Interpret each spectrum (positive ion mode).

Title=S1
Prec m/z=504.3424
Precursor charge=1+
57.0705/2
71.0859/3
86.0965/21 [C5H12N+]
89.0596/6
90.9768/4
104.1070/100 [C5H14NO+]
105.1104/4
133.0862/2
146.9818/8 [C2H5NaO4P+]
239.1491/1
407.3372/5
444.2556/4
445.2687/78 [C21H43NaO6P+ (C3H9N lost)]
446.2733/10
504.3412/20 [C24H52NNaO6P+ precursor]
Interpretation: A weak lead: LPC O-16:0, C24H52NO6P, [M+Na]+. RT 387 s.

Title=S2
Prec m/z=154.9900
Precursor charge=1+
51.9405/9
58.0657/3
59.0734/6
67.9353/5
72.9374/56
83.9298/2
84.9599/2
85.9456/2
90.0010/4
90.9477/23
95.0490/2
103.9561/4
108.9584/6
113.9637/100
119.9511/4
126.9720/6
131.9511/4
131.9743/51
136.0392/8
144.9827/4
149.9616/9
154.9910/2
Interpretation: Reads as inorganic or metal-containing ion. RT 391 s.

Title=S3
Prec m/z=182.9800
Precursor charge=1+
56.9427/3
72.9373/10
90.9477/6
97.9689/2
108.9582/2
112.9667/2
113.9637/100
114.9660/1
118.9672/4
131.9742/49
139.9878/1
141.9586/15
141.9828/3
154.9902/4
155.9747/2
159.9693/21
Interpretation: Reads as inorganic or metal-containing ion. RT 391 s.

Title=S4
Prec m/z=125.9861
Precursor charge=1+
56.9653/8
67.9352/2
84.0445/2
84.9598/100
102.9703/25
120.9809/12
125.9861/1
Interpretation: Reads as calcium adduct ion (CaC3H4NO2+). RT 393 s.

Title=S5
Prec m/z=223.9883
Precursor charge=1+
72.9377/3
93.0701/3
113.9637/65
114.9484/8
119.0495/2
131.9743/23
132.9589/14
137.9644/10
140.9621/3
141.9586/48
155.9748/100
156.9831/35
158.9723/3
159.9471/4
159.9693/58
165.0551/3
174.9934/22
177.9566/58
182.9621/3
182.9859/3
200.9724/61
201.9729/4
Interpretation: Reads as inorganic or metal-containing ion. RT 394 s.

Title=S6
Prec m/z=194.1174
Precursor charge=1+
58.0656/15 [C3H8N+]
59.0734/1
89.0597/1
107.0493/2 [C7H7O+ (C4H9NO lost)]
135.0441/54 [C8H7O2+ (C3H9N lost)]
136.0479/2
194.1176/100 [C11H16NO2+ precursor]
Interpretation: [M]+ of C11H16NO2; best candidate, uncertain: (4-carboxyphenyl)methyl-trimethylazanium, C[N+](C)(C)Cc1ccc(C(=O)O)cc1. RT 396 s.
Possible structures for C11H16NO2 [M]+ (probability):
  (4-carboxyphenyl)methyl-trimethylazanium, C[N+](C)(C)Cc1ccc(C(=O)O)cc1: 58%
  (3-carboxyphenyl)methyl-trimethylazanium, C[N+](C)(C)Cc1cccc(C(=O)O)c1: 6%
  not listed: 36%

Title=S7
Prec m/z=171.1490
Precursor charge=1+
55.0547/4 [C4H7+]
67.0545/3
72.0447/56 [C3H6NO+ (C6H13N lost)]
72.0812/4 [C4H10N+ (C5H9NO lost)]
83.0855/13 [C6H11+ (*C1CCCCC1)]
88.9526/65
89.0710/90 [C3H9N2O+ (C6H10 lost)]
92.9771/2
100.1123/2
106.9630/14
124.9739/6
130.0610/16
130.1586/2
148.9774/8
171.1492/100 [C9H19N2O+ precursor]
Interpretation: [M+H]+ of C9H18N2O, probably 3-Cyclohexyl-1,1-dimethylurea, CN(C)C(=O)NC1CCCCC1. RT 396 s.
Possible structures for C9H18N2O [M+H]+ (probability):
  3-Cyclohexyl-1,1-dimethylurea, CN(C)C(=O)NC1CCCCC1: 73%
  not listed: 27%

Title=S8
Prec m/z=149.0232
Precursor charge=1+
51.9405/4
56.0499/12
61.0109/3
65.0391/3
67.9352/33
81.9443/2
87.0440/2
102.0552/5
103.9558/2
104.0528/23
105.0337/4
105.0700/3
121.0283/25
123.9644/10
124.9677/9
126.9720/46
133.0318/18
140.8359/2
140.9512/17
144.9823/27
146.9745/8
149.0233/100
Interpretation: Tentative composition C8H5O3+. Much of the strong signal is not assigned to this ion. RT 398 s.

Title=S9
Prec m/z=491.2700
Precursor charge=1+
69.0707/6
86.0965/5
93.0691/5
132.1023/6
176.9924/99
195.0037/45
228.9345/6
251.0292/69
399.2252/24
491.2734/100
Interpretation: Small ions: 132.1023 C6H14NO2+, 86.0965 C5H12N+. RT 399 s.

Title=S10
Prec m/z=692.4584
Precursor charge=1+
57.0704/12 [C4H9+]
59.0495/8 [C3H7O+]
71.0859/21 [C5H11+]
73.0287/2
85.1013/18 [C6H13+]
87.0441/50 [C4H7O2+]
89.0597/29 [C4H9O2+]
103.0389/100 [C4H7O3+]
121.0650/11 [C8H9O+]
121.0859/3
131.0705/13 [C6H11O3+]
133.0860/16 [C6H13O3+]
147.0646/10 [C6H11O4+]
147.0804/6 [C10H11O+]
165.0913/6 [C10H13O2+]
175.0963/8 [C8H15O4+]
177.1127/3
207.1224/3
209.1169/3
247.2056/15 [C17H27O+]
291.2317/14 [C19H31O2+]
447.3463/6
Interpretation: Tentatively CCCCCCCCCc1ccc(OCCOCCOCCOCCOCCOCCOCCOCCOCCOCC(=O)O)cc1 or a related isomer (C35H62O12, [M+NH4]+). RT 404 s.
Possible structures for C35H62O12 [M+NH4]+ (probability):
  CCCCCCCCCc1ccc(OCCOCCOCCOCCOCCOCCOCCOCCOCCOCC(=O)O)cc1: 42%
  CCC(C)CCC(CC)c1ccc(OCCOCCOCCOCCOCCOCCOCCOCCOCCOCC(=O)O)cc1: 6%
  not listed: 52%

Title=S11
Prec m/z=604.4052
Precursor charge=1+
57.0705/12 [C4H9+]
71.0858/26 [C5H11+]
73.0286/2
85.1013/14 [C6H13+]
87.0441/67 [C4H7O2+]
89.0596/21 [C4H9O2+]
103.0390/100 [C4H7O3+]
121.0649/15 [C8H9O+]
131.0704/18 [C6H11O3+]
133.0858/18 [C6H13O3+]
135.0801/4
140.0688/3
147.0650/11 [C6H11O4+]
149.0960/8 [C10H13O+]
165.0911/14 [C10H13O2+]
175.0968/14 [C8H15O4+]
177.1119/2
191.0918/4 [C8H15O5+]
235.1170/3
247.2051/17 [C17H27O+]
291.2310/14 [C19H31O2+]
345.0953/3
Interpretation: Tentatively CCCCCCCCCc1ccc(OCCOCCOCCOCCOCCOCCOCCOCC(=O)O)cc1 or a related isomer (C31H54O10, [M+NH4]+). Class: Phenol ethers. RT 404 s.
Possible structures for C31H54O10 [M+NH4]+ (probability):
  CCCCCCCCCc1ccc(OCCOCCOCCOCCOCCOCCOCCOCC(=O)O)cc1: 39%
  CCC(C)CCC(CC)c1ccc(OCCOCCOCCOCCOCCOCCOCCOCC(=O)O)cc1: 5%
  CCCCCCC(C)(C)c1ccc(OCCOCCOCCOCCOCCOCCOCCOCC(=O)O)cc1 (in silico): 3%
  not listed: 53%

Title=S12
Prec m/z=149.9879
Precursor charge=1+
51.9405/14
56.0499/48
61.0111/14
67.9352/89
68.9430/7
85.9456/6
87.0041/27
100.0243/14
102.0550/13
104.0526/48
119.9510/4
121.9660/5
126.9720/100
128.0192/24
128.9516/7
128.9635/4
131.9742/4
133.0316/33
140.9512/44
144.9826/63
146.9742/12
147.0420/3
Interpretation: Not annotated. RT 404 s.

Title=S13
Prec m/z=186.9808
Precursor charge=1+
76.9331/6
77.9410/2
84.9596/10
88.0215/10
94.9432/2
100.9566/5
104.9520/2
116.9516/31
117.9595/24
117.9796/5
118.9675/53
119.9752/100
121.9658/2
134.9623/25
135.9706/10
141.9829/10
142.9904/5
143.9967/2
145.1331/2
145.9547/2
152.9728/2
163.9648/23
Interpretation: Reads as inorganic or metal-containing ion. RT 405 s.

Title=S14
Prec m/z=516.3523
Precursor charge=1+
57.0703/12 [C4H9+]
59.0496/8 [C3H7O+]
71.0858/32 [C5H11+]
85.1014/17 [C6H13+]
87.0441/48 [C4H7O2+]
89.0597/17
103.0390/100 [C4H7O3+]
121.0648/24 [C8H9O+]
131.0703/43 [C6H11O3+]
133.0863/17
135.0802/18 [C9H11O+]
147.0807/8 [C10H11O+]
149.0963/7 [C10H13O+]
165.0912/25 [C10H13O2+]
175.0967/12 [C8H15O4+]
179.1064/13 [C11H15O2+]
209.1180/7 [C12H17O3+]
221.1178/9 [C13H17O3+]
241.1438/26 [C13H21O4+]
291.2314/15 [C19H31O2+]
373.1867/18 [C18H29O8+]
447.3461/8
Interpretation: Tentatively CCCCCCCCCc1ccc(OCCOCCOCCOCCOCCOCC(=O)O)cc1 or a related isomer (C27H46O8, [M+NH4]+). RT 406 s.
Possible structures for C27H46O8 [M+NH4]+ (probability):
  CCCCCCCCCc1ccc(OCCOCCOCCOCCOCCOCC(=O)O)cc1: 42%
  CCC(C)CCC(CC)c1ccc(OCCOCCOCCOCCOCCOCC(=O)O)cc1: 8%
  not listed: 50%

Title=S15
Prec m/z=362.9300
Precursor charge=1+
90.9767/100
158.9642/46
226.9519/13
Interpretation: Reads as salt cluster ion (C2H9O10SNa6+). RT 406 s.

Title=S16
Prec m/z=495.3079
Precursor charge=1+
55.0548/1
57.0340/4 [C3H5O+]
67.0544/4
69.0703/2
81.0701/9 [C6H9+]
83.0857/4
95.0856/10 [C7H11+]
97.1014/4 [C7H13+]
98.9841/52 [H4O4P+]
104.1068/2
109.1014/4 [C8H13+]
121.1013/1
123.1169/4
155.0104/100 [C3H8O5P+]
173.0211/20 [C3H10O6P+]
229.0471/10 [C6H14O7P+]
239.3013/1
358.2579/1
431.2522/1
477.2418/1
495.3030/4 [C24H48O8P+ precursor]
Interpretation: Ion C24H48O8P+, likely [M+H]+ of C24H47O8P; structure open. Class: Glycerophospholipids. RT 407 s.

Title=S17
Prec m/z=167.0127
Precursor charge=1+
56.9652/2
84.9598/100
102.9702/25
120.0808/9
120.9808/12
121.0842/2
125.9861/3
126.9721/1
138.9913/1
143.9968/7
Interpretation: Reads as inorganic or metal-containing ion. RT 407 s.

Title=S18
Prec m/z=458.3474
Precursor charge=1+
57.0703/19 [C4H9+]
71.0857/52 [C5H11+]
85.1012/32 [C6H13+]
89.0597/100
93.0699/7 [C7H9+]
107.9665/4
109.1016/5 [C8H13+]
119.0859/7 [C9H11+]
121.0647/79 [C8H9O+]
133.0862/61
147.0800/5 [C10H11O+]
165.0911/86 [C10H13O2+]
166.0943/6
177.1118/8
209.1168/10 [C12H17O3+]
227.1275/5 [C12H19O4+]
247.2058/8 [C17H27O+]
291.2313/23
315.1800/91 [C16H27O6+]
316.1822/9
335.2538/5
441.3205/21 [C25H45O6+ (NH3 lost)]
Interpretation: Tentatively CCCCCCCCCc1ccc(OCCOCCOCCOCCOCCO)cc1 or a related isomer (C25H44O6, [M+NH4]+). Class: Benzene and substituted derivatives. RT 407 s.
Possible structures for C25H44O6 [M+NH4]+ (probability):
  CCCCCCC(C)(C)c1ccc(OCCOCCOCCOCCOCCO)cc1: 28%
  CCCCCCCCCc1ccc(OCCOCCOCCOCCOCCO)cc1: 14%
  not listed: 58%

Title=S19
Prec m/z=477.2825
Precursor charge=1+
64.9780/3
89.0594/4
90.9766/5
108.8832/3
115.8781/3
133.0856/4
165.0908/23 [C10H13O2+]
178.8215/3
205.1228/4 [C13H17O2+]
236.0378/3
325.8334/3
477.2815/100 [C25H42NaO7+ precursor]
Interpretation: Tentatively CCCCCCCCCc1ccc(OCCOCCOCCOCCOCC(=O)O)cc1 or a related isomer (C25H42O7, [M+Na]+). This ion alone may not settle the call. RT 408 s.

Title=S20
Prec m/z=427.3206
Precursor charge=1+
69.0702/3
81.0699/4 [C6H9+]
83.0855/1
95.0858/5 [C7H11+]
107.0851/1
109.1012/5 [C8H13+]
123.1167/2
135.1165/3
137.1323/1
151.0755/15 [C9H11O2+]
165.0911/100 [C10H13O2+]
166.0946/5
177.0909/3
179.1071/2
191.1063/5 [C12H15O2+]
205.1227/15 [C13H17O2+]
321.2094/3
322.2105/2
339.2202/10
340.2238/6
357.2305/9
358.2356/4
Interpretation: Tentative composition C28H43O3+. Class: Prenol lipids. This scan alone may not settle the call. RT 410 s.
Possible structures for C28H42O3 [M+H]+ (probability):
  13'-Hydroxy-gamma-tocotrienol, CC(=CCCC(C)=CCCC(C)=CCCC1(C)CCc2cc(O)c(C)c(C)c2O1)CO: 21%
  not listed: 79%

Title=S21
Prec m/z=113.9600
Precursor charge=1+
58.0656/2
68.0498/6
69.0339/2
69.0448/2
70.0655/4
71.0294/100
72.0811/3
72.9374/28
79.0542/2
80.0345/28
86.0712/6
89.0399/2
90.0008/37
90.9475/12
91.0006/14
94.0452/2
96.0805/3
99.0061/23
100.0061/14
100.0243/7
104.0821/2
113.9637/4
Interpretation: Not annotated. RT 414 s.

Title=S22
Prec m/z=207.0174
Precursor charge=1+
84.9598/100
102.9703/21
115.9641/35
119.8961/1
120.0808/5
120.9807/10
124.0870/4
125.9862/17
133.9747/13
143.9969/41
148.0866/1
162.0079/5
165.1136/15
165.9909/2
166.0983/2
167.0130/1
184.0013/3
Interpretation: Reads as inorganic or metal-containing ion. RT 414 s.

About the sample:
Species: Homo sapiens
MS platform: Q Exactive
Preparation in this study: Stool (about 30 mg) extracted; C18 reversed-phase LC-MS/MS, positive mode, Q Exactive; 5 µL injection.
Sample: material: feces; clinical group: inflammatory bowel disease; method: C18 reversed-phase, positive mode, Q Exactive
Dataset: SEED - Hyperbaric
